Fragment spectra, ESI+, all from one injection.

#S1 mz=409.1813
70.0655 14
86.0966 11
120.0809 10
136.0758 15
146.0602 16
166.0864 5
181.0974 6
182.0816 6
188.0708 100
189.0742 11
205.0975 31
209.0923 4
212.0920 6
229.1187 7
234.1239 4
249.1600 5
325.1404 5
Fragments with one fitting formula: 86.0966 C5H12N+, 70.0655 C4H8N+. tR 1.0 min.

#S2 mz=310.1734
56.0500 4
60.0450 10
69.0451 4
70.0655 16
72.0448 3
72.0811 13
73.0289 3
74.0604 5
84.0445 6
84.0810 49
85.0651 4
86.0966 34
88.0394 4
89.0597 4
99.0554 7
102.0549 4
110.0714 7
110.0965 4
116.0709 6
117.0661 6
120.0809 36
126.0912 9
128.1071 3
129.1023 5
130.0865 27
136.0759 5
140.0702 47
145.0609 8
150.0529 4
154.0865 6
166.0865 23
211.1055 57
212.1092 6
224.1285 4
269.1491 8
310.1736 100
Ion C13H25N3NaO4+, likely [M+Na]+ of C13H25N3O4; structure open. tR 1.0 min.
Fragment ions: 56.0500 C3H6N+ | 60.0450 C2H6NO+ | 69.0451 C3H5N2+ | 70.0655 C4H8N+ | 72.0448 C3H6NO+ | 72.0811 C4H10N+ | 73.0289 C3H5O2+ | 74.0604 C3H8NO+ | 84.0445 C4H6NO+ | 84.0810 C5H10N+ | 85.0651 C5H9O+ | 86.0966 C5H12N+ | 88.0394 C3H6NO2+ | 89.0597 C4H9O2+ | 99.0554 C4H7N2O+ | 102.0549 C4H8NO2+ | 110.0714 C5H8N3+ | 110.0965 C7H12N+ | 116.0709 C5H10NO2+ | 117.0661 C4H9N2O2+ | 126.0912 C7H12NO+ | 128.1071 C7H14NO+ | 129.1023 C6H13N2O+ | 130.0865 C6H12NO2+ | 136.0759 C8H10NO+ | 140.0702 C7H10NO2+ | 145.0609 C5H9N2O3+ | 150.0529 C6H9NNaO2+ | 154.0865 C8H12NO2+ | 166.0865 C9H12NO2+ | 211.1055 C8H16N2NaO3+ loss of C5H9NO | 224.1285 C12H18NO3+ loss of CH7N2NaO | 310.1736 C13H25N3NaO4+ (precursor)

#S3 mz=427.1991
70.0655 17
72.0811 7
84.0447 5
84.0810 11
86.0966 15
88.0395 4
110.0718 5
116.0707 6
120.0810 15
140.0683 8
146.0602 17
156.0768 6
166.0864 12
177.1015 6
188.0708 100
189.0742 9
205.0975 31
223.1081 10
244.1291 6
Fragments with one fitting formula: 116.0707 C5H10NO2+, 86.0966 C5H12N+, 84.0810 C5H10N+, 72.0811 C4H10N+, 70.0655 C4H8N+. tR 1.0 min.

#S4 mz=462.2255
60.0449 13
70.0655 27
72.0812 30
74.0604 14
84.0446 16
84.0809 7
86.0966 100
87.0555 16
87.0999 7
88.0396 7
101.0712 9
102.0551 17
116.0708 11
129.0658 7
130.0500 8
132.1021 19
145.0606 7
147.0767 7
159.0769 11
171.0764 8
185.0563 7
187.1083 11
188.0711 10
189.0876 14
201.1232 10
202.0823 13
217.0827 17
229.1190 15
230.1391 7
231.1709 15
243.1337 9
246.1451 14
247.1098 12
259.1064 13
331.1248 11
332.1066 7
Fragments with one fitting formula: 171.0764 C7H11N2O3+, 145.0606 C5H9N2O3+, 130.0500 C5H8NO3+, 129.0658 C5H9N2O2+, 116.0708 C5H10NO2+, 102.0551 C4H8NO2+, 101.0712 C4H9N2O+, 88.0396 C3H6NO2+, 87.0555 C3H7N2O+, 86.0966 C5H12N+, 84.0809 C5H10N+, 84.0446 C4H6NO+, 74.0604 C3H8NO+, 72.0812 C4H10N+, 70.0655 C4H8N+, 60.0449 C2H6NO+. tR 1.1 min.

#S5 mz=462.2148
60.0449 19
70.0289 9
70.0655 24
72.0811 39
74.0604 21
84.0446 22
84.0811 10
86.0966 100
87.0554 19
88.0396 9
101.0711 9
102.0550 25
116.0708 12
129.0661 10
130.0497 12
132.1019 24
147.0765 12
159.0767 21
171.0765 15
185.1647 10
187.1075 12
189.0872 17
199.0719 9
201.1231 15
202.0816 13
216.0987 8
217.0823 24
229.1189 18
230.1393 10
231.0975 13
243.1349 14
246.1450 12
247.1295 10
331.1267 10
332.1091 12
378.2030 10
Tentative composition C24H32NO8+. This spectrum alone may not be enough to confirm it. tR 1.1 min.
Fragment ions: 60.0449 C2H6NO+ | 70.0289 C3H4NO+ | 70.0655 C4H8N+ | 72.0811 C4H10N+ | 74.0604 C3H8NO+ | 84.0446 C4H6NO+ | 84.0811 C5H10N+ | 86.0966 C5H12N+ | 88.0396 C3H6NO2+ | 102.0550 C4H8NO2+ | 116.0708 C5H10NO2+ | 130.0497 C5H8NO3+ | 132.1019 C6H14NO2+ | 230.1393 C11H20NO4+ | 331.1267 C14H21NO8+• | 378.2030 C21H30O6+•

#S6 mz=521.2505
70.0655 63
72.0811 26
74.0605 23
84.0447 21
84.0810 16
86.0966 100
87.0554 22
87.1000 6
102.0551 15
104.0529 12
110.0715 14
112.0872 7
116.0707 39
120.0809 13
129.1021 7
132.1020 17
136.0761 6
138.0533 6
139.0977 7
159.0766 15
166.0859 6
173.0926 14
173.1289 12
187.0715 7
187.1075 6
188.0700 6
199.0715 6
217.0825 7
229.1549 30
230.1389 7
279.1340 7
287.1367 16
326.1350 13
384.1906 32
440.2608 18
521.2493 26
Ion C25H34N6NaO5+, likely [M+Na]+ of C25H34N6O5; structure open. This ion alone may not settle the call. tR 1.1 min.
Fragment ions: 70.0655 C4H8N+ | 72.0811 C4H10N+ | 74.0605 C3H8NO+ | 84.0447 C4H6NO+ | 84.0810 C5H10N+ | 86.0966 C5H12N+ | 87.0554 C3H7N2O+ | 102.0551 C4H8NO2+ | 110.0715 C5H8N3+ | 112.0872 C5H10N3+ | 116.0707 C5H10NO2+ | 129.1021 C6H13N2O+ | 132.1020 C6H14NO2+ | 136.0761 C8H10NO+ | 138.0533 C5H9NNaO2+ | 139.0977 C6H11N4+ | 159.0766 C6H11N2O3+ | 166.0859 C9H12NO2+ | 173.0926 C7H13N2O3+ | 173.1289 C8H17N2O2+ | 187.1075 C8H15N2O3+ | 188.0700 C11H10NO2+ | 229.1549 C11H21N2O3+ | 521.2493 C25H34N6NaO5+ (precursor)

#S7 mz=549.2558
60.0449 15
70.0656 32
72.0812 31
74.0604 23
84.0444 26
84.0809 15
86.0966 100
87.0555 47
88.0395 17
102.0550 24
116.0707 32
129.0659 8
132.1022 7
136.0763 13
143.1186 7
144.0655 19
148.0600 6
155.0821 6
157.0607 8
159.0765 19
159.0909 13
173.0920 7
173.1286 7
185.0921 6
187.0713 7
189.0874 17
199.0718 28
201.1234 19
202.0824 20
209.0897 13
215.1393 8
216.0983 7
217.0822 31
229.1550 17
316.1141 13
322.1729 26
Fragments with one fitting formula: 173.0920 C7H13N2O3+, 159.0765 C6H11N2O3+, 157.0607 C6H9N2O3+, 144.0655 C6H10NO3+, 143.1186 C7H15N2O+, 136.0763 C8H10NO+, 129.0659 C5H9N2O2+, 116.0707 C5H10NO2+, 102.0550 C4H8NO2+, 88.0395 C3H6NO2+, 87.0555 C3H7N2O+, 86.0966 C5H12N+, 84.0809 C5H10N+, 84.0444 C4H6NO+, 74.0604 C3H8NO+, 72.0812 C4H10N+, 70.0656 C4H8N+, 60.0449 C2H6NO+. tR 1.1 min.

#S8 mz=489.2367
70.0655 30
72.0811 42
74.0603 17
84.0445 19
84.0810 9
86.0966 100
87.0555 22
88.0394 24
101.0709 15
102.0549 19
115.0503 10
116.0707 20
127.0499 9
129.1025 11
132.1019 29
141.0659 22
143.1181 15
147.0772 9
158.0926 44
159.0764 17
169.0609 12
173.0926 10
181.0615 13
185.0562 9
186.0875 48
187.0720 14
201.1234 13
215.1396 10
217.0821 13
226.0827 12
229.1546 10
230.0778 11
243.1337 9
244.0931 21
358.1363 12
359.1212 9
Fragments with one fitting formula: 169.0609 C7H9N2O3+, 159.0764 C6H11N2O3+, 141.0659 C6H9N2O2+, 127.0499 C5H7N2O2+, 116.0707 C5H10NO2+, 115.0503 C4H7N2O2+, 102.0549 C4H8NO2+, 101.0709 C4H9N2O+, 88.0394 C3H6NO2+, 87.0555 C3H7N2O+, 86.0966 C5H12N+, 84.0810 C5H10N+, 84.0445 C4H6NO+, 74.0603 C3H8NO+, 72.0811 C4H10N+, 70.0655 C4H8N+. tR 1.2 min.

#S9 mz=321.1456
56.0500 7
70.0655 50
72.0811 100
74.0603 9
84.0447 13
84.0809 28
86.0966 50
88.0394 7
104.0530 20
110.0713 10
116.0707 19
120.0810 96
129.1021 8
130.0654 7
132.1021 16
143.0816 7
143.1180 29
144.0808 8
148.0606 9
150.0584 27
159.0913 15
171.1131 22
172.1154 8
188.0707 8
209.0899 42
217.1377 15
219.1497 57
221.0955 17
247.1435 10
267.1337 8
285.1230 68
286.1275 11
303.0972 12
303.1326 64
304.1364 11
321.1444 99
Tentative composition C16H21N2O5+. tR 1.2 min.
Fragment ions: 56.0500 C3H6N+ | 70.0655 C4H8N+ | 72.0811 C4H10N+ | 74.0603 C3H8NO+ | 84.0447 C4H6NO+ | 84.0809 C5H10N+ | 86.0966 C5H12N+ | 88.0394 C3H6NO2+ | 116.0707 C5H10NO2+ | 129.1021 C6H13N2O+ | 130.0654 C9H8N+ | 132.1021 C6H14NO2+ | 143.0816 C6H11N2O2+ | 143.1180 C7H15N2O+ | 144.0808 C10H10N+ | 148.0606 C5H10NO4+ | 159.0913 C10H11N2+ | 171.1131 C8H15N2O2+ | 188.0707 C11H10NO2+ | 219.1497 C13H19N2O+ | 247.1435 C14H19N2O2+ loss of C2H2O3 | 267.1337 C13H19N2O4+ loss of C3H2O | 285.1230 C16H17N2O3+ loss of 2 H2O | 303.1326 C16H19N2O4+ loss of H2O | 321.1444 C16H21N2O5+ (precursor)

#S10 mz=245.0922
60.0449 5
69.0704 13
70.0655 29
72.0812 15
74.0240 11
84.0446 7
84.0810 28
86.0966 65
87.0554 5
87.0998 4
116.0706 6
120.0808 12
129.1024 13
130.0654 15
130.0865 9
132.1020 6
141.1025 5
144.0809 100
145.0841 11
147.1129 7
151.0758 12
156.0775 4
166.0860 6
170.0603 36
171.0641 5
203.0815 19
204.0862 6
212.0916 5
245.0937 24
Tentative composition C13H13N2O3+. This ion alone may not settle the call. tR 1.3 min.
Fragment ions: 60.0449 C2H6NO+ | 69.0704 C5H9+ | 70.0655 C4H8N+ | 74.0240 C2H4NO2+ | 84.0446 C4H6NO+ | 87.0554 C3H7N2O+ | 130.0654 C9H8N+ | 144.0809 C10H10N+ | 151.0758 C9H11O2+ loss of C4H2N2O | 170.0603 C11H8NO+ loss of C2H5NO2 | 203.0815 C11H11N2O2+ loss of C2H2O | 245.0937 C13H13N2O3+ (precursor)

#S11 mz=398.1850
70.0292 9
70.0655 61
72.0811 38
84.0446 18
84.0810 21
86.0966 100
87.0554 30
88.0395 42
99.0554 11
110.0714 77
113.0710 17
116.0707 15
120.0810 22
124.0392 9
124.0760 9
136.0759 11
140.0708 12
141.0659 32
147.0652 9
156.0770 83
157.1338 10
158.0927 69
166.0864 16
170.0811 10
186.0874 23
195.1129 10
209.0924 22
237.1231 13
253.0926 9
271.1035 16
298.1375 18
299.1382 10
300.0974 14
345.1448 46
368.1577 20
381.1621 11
Formula candidates: C17H28N5O4S+ (93% of fragment height). Fragments with one fitting formula: 141.0659 C6H9N2O2+, 116.0707 C5H10NO2+, 113.0710 C5H9N2O+, 99.0554 C4H7N2O+, 88.0395 C3H6NO2+, 87.0554 C3H7N2O+, 86.0966 C5H12N+, 84.0810 C5H10N+, 84.0446 C4H6NO+, 72.0811 C4H10N+, 70.0655 C4H8N+, 70.0292 C3H4NO+. tR 1.3 min.

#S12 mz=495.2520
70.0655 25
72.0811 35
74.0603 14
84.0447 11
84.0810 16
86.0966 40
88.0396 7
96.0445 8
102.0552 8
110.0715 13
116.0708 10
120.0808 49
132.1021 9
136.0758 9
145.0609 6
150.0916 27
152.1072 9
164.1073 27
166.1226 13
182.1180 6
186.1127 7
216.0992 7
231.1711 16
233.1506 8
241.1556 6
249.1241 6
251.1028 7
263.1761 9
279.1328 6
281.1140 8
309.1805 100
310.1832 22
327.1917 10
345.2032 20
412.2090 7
Formula candidates: C25H39N2O6S+ (96% of fragment height). Fragments with one fitting formula: 145.0609 C5H9N2O3+, 116.0708 C5H10NO2+, 102.0552 C4H8NO2+, 88.0396 C3H6NO2+, 86.0966 C5H12N+, 84.0810 C5H10N+, 84.0447 C4H6NO+, 74.0603 C3H8NO+, 72.0811 C4H10N+, 70.0655 C4H8N+. tR 1.3 min.

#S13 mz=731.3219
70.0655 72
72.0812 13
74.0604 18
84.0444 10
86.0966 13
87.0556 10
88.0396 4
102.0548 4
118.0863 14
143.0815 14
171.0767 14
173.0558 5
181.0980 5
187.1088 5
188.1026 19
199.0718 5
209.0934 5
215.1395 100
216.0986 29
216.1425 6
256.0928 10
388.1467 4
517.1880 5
Ion C29H47N8O14+, likely [M+H]+ of C29H46N8O14; structure open. tR 1.3 min.
Fragment ions: 70.0655 C4H8N+ | 72.0812 C4H10N+ | 74.0604 C3H8NO+ | 84.0444 C4H6NO+ | 86.0966 C5H12N+ | 87.0556 C3H7N2O+ | 88.0396 C3H6NO2+ | 102.0548 C4H8NO2+ | 118.0863 C5H12NO2+ | 143.0815 C6H11N2O2+ | 171.0767 C7H11N2O3+ | 173.0558 C6H9N2O4+ | 181.0980 C9H13N2O2+ | 187.1088 C8H15N2O3+ | 188.1026 C7H14N3O3+ | 209.0934 C10H13N2O3+ | 215.1395 C10H19N2O3+

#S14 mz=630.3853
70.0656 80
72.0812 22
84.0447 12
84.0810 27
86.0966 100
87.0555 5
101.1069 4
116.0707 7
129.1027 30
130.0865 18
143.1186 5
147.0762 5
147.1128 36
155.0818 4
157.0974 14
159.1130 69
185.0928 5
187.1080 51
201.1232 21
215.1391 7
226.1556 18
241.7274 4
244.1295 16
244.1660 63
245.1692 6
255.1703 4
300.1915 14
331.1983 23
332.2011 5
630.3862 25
Ion C28H52N7O9+, likely [M+H]+ of C28H51N7O9; structure open. tR 1.3 min.
Fragment ions: 70.0656 C4H8N+ | 72.0812 C4H10N+ | 84.0447 C4H6NO+ | 84.0810 C5H10N+ | 86.0966 C5H12N+ | 87.0555 C3H7N2O+ | 101.1069 C5H13N2+ | 116.0707 C5H10NO2+ | 129.1027 C6H13N2O+ | 130.0865 C6H12NO2+ | 143.1186 C7H15N2O+ | 147.0762 C5H11N2O3+ | 147.1128 C6H15N2O2+ | 155.0818 C7H11N2O2+ | 157.0974 C7H13N2O2+ | 159.1130 C7H15N2O2+ | 185.0928 C8H13N2O3+ | 187.1080 C8H15N2O3+ | 201.1232 C9H17N2O3+ | 215.1391 C10H19N2O3+ | 226.1556 C11H20N3O2+ | 244.1660 C11H22N3O3+ | 255.1703 C13H23N2O3+ | 331.1983 C14H27N4O5+ | 630.3862 C28H52N7O9+ (precursor)

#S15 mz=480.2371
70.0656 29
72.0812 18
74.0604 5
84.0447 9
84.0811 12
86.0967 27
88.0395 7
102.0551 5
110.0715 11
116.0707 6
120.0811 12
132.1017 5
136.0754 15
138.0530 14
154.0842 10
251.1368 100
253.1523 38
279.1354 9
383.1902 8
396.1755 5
Fragments with one fitting formula: 116.0707 C5H10NO2+, 88.0395 C3H6NO2+, 86.0967 C5H12N+, 84.0811 C5H10N+, 84.0447 C4H6NO+, 74.0604 C3H8NO+, 72.0812 C4H10N+, 70.0656 C4H8N+. tR 1.3 min.

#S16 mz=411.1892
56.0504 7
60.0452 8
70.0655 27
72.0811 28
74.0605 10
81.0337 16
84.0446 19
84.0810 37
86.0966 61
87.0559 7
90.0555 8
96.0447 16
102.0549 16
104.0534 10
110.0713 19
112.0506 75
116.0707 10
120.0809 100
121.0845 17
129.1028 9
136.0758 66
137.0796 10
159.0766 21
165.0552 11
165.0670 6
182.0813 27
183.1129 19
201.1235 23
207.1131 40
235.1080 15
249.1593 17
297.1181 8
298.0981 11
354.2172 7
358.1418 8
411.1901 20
Fragments with one fitting formula: 129.1028 C6H13N2O+, 116.0707 C5H10NO2+, 102.0549 C4H8NO2+, 90.0555 C3H8NO2+, 87.0559 C3H7N2O+, 86.0966 C5H12N+, 84.0810 C5H10N+, 84.0446 C4H6NO+, 74.0605 C3H8NO+, 72.0811 C4H10N+, 70.0655 C4H8N+, 60.0452 C2H6NO+, 56.0504 C3H6N+. tR 1.3 min.

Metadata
Source: Mus musculus
Acquired on: Q Exactive
Preparation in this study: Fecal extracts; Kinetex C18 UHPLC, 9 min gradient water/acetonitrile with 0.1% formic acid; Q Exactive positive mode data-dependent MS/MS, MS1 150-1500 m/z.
Method: C18 UHPLC, Q Exactive, positive mode
Material: feces
Strain: C57BL/6N
Project: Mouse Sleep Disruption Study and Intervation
